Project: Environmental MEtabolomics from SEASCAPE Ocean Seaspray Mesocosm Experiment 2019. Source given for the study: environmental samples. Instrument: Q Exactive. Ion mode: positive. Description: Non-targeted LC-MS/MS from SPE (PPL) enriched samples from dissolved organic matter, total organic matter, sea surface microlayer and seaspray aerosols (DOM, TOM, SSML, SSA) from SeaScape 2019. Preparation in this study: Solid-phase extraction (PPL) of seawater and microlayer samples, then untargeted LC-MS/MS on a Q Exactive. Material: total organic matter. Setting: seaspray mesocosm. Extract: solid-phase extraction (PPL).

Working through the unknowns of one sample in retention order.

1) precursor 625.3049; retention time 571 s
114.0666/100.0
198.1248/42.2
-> Ion formula probably C26H50NaO15+. Another ion of the same compound would help confirm this. (p = 0.73)

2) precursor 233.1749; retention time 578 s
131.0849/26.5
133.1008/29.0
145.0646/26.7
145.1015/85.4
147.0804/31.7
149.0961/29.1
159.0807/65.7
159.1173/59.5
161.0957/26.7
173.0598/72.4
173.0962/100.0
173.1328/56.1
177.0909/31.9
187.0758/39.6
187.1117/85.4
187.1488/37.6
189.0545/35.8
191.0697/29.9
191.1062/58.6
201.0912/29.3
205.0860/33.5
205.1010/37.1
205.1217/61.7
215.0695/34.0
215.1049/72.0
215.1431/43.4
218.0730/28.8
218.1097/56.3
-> No formula scored well. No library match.

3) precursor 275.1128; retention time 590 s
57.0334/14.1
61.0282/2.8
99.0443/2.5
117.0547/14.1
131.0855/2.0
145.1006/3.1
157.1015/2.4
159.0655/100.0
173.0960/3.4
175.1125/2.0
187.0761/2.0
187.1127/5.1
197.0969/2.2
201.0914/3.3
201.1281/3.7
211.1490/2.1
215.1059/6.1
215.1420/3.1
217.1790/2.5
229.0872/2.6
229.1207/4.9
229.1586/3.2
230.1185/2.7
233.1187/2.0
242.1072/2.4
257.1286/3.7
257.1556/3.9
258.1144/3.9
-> Ion formula probably C12H19O7+. (p = 0.57).
Ranked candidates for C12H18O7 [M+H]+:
- 2,3-diacetyloxypropyl 4-oxopentanoate, CC(=O)CCC(=O)OCC(COC(C)=O)OC(C)=O: 9%
- CC(=O)CCC(=O)OC(COC(C)=O)COC(C)=O (in silico): 8%
- other: 83%
Peak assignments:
- 159.0655: C7H11O4+ (C5H8O3 lost)
- 117.0547: C5H9O3+ (C7H10O4 lost)
- 57.0334: C3H5O+

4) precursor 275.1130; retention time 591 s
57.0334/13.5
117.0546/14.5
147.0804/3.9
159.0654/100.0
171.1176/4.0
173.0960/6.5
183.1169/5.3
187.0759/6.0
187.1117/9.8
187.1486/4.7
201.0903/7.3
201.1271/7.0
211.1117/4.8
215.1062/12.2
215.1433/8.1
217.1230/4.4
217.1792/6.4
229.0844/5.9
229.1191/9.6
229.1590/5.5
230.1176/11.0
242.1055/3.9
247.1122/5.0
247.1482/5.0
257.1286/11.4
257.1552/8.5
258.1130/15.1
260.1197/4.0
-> Ion formula probably C12H19O7+. (p = 0.57).
Ranked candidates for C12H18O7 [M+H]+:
- 2,3-diacetyloxypropyl 4-oxopentanoate, CC(=O)CCC(=O)OCC(COC(C)=O)OC(C)=O: 9%
- CC(=O)CCC(=O)OC(COC(C)=O)COC(C)=O (in silico): 8%
- other: 83%
Peak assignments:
- 159.0654: C7H11O4+ (C5H8O3 lost)
- 117.0546: C5H9O3+ (C7H10O4 lost)
- 57.0334: C3H5O+

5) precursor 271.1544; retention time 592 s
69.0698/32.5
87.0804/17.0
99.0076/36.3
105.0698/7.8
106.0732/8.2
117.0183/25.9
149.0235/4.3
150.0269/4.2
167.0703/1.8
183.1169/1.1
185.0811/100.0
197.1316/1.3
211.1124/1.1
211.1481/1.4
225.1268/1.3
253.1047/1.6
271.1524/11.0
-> Ion formula probably C14H23O5+. (p = 0.57).
Peak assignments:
- 271.1524: C14H23O5+ precursor
- 185.0811: C9H13O4+ (C5H10O lost)
- 149.0235: C8H5O3+ (C6H18O2 lost)
- 117.0183: C4H5O4+ (C10H18O lost)
- 105.0698: C8H9+ (C6H14O5 lost)
- 99.0076: C4H3O3+ (C10H20O2 lost)
- 87.0804: C5H11O+ (C9H12O4 lost)
- 69.0698: C5H9+

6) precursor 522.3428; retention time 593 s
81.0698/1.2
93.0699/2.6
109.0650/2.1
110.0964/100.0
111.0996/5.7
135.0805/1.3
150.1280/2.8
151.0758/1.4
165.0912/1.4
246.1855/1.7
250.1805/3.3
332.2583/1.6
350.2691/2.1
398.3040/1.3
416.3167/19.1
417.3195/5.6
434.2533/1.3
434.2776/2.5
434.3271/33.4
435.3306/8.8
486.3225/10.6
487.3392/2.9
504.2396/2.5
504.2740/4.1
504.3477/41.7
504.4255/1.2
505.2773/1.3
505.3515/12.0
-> C29H48NO7+; most likely C29H47NO7 as [M+H]+. No structure assigned. A better scan would help confirm this. (p = 0.78).
Peak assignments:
- 486.3225: C29H44NO5+ (2 H2O lost)
- 434.3271: C26H44NO4+ (C3H4O3 lost)
- 416.3167: C26H42NO3+ (C3H6O4 lost)
- 110.0964: C7H12N+

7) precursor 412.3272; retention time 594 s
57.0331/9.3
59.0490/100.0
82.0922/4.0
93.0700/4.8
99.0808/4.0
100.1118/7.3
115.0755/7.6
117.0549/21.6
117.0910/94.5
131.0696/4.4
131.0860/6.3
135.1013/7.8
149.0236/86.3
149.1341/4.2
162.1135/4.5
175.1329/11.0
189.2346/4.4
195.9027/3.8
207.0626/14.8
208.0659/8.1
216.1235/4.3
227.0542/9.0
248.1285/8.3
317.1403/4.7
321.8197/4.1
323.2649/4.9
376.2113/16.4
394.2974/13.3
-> C20H46NO7+; most likely C20H42O7 as [M+NH4]+. No structure assigned. Class: Organooxygen compounds. (p = 0.80).
Ranked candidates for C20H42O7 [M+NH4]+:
- CCOC(C)COC(C)COC(C)COC(C)COC(C)COC(C)CO: 30%
- CCOCC(C)OCC(C)OCC(C)OCC(C)OCC(C)OCC(C)O: 30%
- other: 40%
Peak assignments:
- 216.1235: C10H18NO4+ (C10H28O3 lost)
- 175.1329: C9H19O3+
- 162.1135: C7H16NO3+
- 135.1013: C6H15O3+
- 131.0860: C10H11+
- 131.0696: C6H11O3+
- 117.0910: C6H13O2+
- 117.0549: C5H9O3+
- 115.0755: C6H11O2+
- 99.0808: C6H11O+
- 93.0700: C7H9+
- 59.0490: C3H7O+
- 57.0331: C3H5O+

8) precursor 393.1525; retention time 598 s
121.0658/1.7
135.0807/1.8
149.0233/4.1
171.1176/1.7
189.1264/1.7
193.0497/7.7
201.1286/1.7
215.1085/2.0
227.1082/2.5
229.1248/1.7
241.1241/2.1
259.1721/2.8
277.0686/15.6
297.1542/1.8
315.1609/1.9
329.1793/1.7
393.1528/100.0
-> C18H26NaO8+; most likely C18H26O8 as [M+Na]+. No structure assigned. A better scan would help confirm this. (p = 0.88).
Peak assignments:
- 393.1528: C18H26NaO8+ precursor
- 277.0686: C12H14NaO6+ (C6H12O2 lost)
- 193.0497: C10H9O4+
- 171.1176: C13H15+
- 149.0233: C8H5O3+
- 135.0807: C9H11O+
- 121.0658: C8H9O+

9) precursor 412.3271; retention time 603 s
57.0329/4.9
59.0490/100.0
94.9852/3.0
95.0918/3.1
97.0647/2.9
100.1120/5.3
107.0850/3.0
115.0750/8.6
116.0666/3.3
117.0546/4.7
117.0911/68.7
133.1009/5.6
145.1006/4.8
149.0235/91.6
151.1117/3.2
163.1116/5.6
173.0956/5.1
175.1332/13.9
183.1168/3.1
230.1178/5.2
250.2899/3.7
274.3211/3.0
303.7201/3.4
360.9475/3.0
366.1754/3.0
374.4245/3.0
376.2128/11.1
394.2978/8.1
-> C20H46NO7+; most likely C20H42O7 as [M+NH4]+. No structure assigned. Class: Organooxygen compounds. (p = 0.81).
Ranked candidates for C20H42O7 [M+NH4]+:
- CCOC(C)COC(C)COC(C)COC(C)COC(C)COC(C)CO: 30%
- CCOCC(C)OCC(C)OCC(C)OCC(C)OCC(C)OCC(C)O: 30%
- other: 40%
Peak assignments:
- 175.1332: C9H19O3+
- 173.0956: C12H13O+
- 163.1116: C11H15O+
- 145.1006: C11H13+
- 133.1009: C10H13+
- 117.0911: C6H13O2+
- 117.0546: C5H9O3+
- 115.0750: C6H11O2+
- 59.0490: C3H7O+
- 57.0329: C3H5O+

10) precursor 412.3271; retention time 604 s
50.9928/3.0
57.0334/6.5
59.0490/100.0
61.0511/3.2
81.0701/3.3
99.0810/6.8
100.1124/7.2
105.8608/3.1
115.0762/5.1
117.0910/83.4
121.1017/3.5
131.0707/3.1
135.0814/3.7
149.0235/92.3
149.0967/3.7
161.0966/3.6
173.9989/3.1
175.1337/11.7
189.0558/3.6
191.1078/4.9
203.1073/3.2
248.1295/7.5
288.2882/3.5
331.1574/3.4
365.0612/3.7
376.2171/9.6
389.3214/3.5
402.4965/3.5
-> C20H46NO7+; most likely C20H42O7 as [M+NH4]+. No structure assigned. (p = 0.82).
Ranked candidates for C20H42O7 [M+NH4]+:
- CCOC(C)COC(C)COC(C)COC(C)COC(C)COC(C)CO: 30%
- CCOCC(C)OCC(C)OCC(C)OCC(C)OCC(C)OCC(C)O: 30%
- other: 40%
Peak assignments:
- 175.1337: C9H19O3+
- 117.0910: C6H13O2+
- 115.0762: C6H11O2+
- 99.0810: C6H11O+
- 59.0490: C3H7O+
- 57.0334: C3H5O+

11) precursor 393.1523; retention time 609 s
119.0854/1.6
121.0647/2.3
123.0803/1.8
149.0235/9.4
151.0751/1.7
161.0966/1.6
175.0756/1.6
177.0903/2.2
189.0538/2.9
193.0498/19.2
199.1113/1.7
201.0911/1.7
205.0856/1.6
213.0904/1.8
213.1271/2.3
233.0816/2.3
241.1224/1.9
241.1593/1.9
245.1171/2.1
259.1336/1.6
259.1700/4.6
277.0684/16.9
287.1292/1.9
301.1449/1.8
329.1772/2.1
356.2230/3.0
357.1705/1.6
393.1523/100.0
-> C18H26NaO8+; most likely C18H26O8 as [M+Na]+. No structure assigned. A better scan would help confirm this. (p = 0.91).
Peak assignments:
- 393.1523: C18H26NaO8+ precursor
- 277.0684: C12H14NaO6+ (C6H12O2 lost)
- 259.1336: C16H19O3+ (C2H7NaO5 lost)
- 245.1171: C15H17O3+ (C3H9NaO5 lost)
- 241.1593: C17H21O+ (CH5NaO7 lost)
- 241.1224: C16H17O2+ (C2H9NaO6 lost)
- 233.0816: C13H13O4+ (C5H13NaO4 lost)
- 213.1271: C15H17O+ (C3H9NaO7 lost)
- 213.0904: C14H13O2+ (C4H13NaO6 lost)
- 205.0856: C12H13O3+ (C6H13NaO5 lost)
- 201.0911: C13H13O2+ (C5H13NaO6 lost)
- 199.1113: C14H15O+ (C4H11NaO7 lost)
- 193.0498: C10H9O4+
- 189.0538: C11H9O3+
- 177.0903: C11H13O2+
- 175.0756: C11H11O2+
- 161.0966: C11H13O+
- 151.0751: C9H11O2+
- 149.0235: C8H5O3+
- 123.0803: C8H11O+
- 121.0647: C8H9O+
- 119.0854: C9H11+

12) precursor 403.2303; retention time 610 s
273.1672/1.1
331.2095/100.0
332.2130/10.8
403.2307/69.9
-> C18H36NaO8+; most likely C18H36O8 as [M+Na]+. No structure assigned. (p = 0.85).
Ranked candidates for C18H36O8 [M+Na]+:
- CC(O)COC(C)COC(C)COC(C)COC(C)COCCC(=O)O: 30%
- CCC(C)COCCOCCOCCOCCOCCOCCC(=O)O: 12%
- CC(O)COC(C)COC(C)COC(C)COC(C)COC(C)C(=O)O (in silico): 3%
- other: 55%
Peak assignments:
- 403.2307: C18H36NaO8+ precursor
- 331.2095: C15H32NaO6+ (C3H4O2 lost)

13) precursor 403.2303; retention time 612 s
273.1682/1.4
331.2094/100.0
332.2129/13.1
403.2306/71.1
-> C18H36NaO8+; most likely C18H36O8 as [M+Na]+. No structure assigned. (p = 0.85).
Ranked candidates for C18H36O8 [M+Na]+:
- CC(O)COC(C)COC(C)COC(C)COC(C)COCCC(=O)O: 30%
- CCC(C)COCCOCCOCCOCCOCCOCCC(=O)O: 12%
- CC(O)COC(C)COC(C)COC(C)COC(C)COC(C)C(=O)O (in silico): 3%
- other: 55%
Peak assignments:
- 403.2306: C18H36NaO8+ precursor
- 331.2094: C15H32NaO6+ (C3H4O2 lost)

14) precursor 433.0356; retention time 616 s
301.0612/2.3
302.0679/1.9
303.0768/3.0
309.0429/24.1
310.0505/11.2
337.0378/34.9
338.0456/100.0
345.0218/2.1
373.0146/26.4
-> C20H15Cl2N2O5+; most likely C20H14Cl2N2O5 as [M+H]+. No structure assigned. (p = 0.77).
Peak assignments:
- 373.0146: C18H11Cl2N2O3+ (C2H4O2 lost)
- 338.0456: C18H11ClN2O3+•
- 337.0378: C18H10ClN2O3+ (C2H5ClO2 lost)
- 310.0505: C17H11ClN2O2+•
- 309.0429: C17H10ClN2O2+ (C3H5ClO3 lost)

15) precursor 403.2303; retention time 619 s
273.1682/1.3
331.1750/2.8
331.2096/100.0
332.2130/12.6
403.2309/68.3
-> C18H36NaO8+; most likely C18H36O8 as [M+Na]+. No structure assigned. (p = 0.85).
Ranked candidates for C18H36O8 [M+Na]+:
- CC(O)COC(C)COC(C)COC(C)COC(C)COCCC(=O)O: 30%
- CCC(C)COCCOCCOCCOCCOCCOCCC(=O)O: 12%
- CC(O)COC(C)COC(C)COC(C)COC(C)COC(C)C(=O)O (in silico): 3%
- other: 55%
Peak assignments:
- 403.2309: C18H36NaO8+ precursor
- 331.2096: C15H32NaO6+ (C3H4O2 lost)

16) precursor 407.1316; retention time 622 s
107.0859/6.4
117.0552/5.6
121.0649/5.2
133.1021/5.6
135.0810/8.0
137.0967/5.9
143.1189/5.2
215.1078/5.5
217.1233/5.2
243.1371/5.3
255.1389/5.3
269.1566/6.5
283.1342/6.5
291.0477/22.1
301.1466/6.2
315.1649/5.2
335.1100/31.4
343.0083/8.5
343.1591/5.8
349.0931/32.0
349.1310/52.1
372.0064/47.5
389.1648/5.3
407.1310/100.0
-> Ion formula probably C18H24NaO9+. A better scan would help confirm this.

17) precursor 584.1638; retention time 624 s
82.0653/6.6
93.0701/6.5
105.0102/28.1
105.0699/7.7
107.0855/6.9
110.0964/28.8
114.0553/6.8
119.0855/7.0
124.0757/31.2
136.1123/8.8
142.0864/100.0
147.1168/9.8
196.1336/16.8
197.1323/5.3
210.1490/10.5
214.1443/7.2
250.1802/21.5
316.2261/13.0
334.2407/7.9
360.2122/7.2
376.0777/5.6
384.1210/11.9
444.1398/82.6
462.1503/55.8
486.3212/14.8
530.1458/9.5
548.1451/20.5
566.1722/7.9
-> Low-mass fragments fit 147.1168 C11H15+, 142.0864 C7H12NO2+, 136.1123 C9H14N+, 124.0757 C7H10NO+, 119.0855 C9H11+, 114.0553 C5H8NO2+, 110.0964 C7H12N+, 107.0855 C8H11+, 105.0699 C8H9+, 93.0701 C7H9+, 82.0653 C5H8N+. No formula scored well. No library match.

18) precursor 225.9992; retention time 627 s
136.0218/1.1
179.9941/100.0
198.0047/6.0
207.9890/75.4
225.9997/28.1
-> Likely 2-(1,3-benzothiazol-2-ylsulfanyl)acetic acid, O=C(O)CSc1nc2ccccc2s1 (C9H7NO2S2, [M+H]+). (p = 0.79).
Ranked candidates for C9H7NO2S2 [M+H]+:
- 2-(1,3-benzothiazol-2-ylsulfanyl)acetic acid, O=C(O)CSc1nc2ccccc2s1: 79%
- other: 21%
Peak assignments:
- 225.9997: C9H8NO2S2+ precursor
- 207.9890: C9H6NOS2+ (H2O lost)
- 198.0047: C8H8NOS2+ (CO lost)
- 179.9941: C8H6NS2+ (CH2O2 lost)

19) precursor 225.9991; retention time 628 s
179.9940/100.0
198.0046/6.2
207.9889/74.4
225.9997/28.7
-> Likely 2-(1,3-benzothiazol-2-ylsulfanyl)acetic acid, O=C(O)CSc1nc2ccccc2s1 (C9H7NO2S2, [M+H]+). Class: Benzothiazoles. (p = 0.79).
Ranked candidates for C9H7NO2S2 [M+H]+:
- 2-(1,3-benzothiazol-2-ylsulfanyl)acetic acid, O=C(O)CSc1nc2ccccc2s1: 79%
- other: 21%
Peak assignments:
- 225.9997: C9H8NO2S2+ precursor
- 207.9889: C9H6NOS2+ (H2O lost)
- 198.0046: C8H8NOS2+ (CO lost)
- 179.9940: C8H6NS2+ (CH2O2 lost)
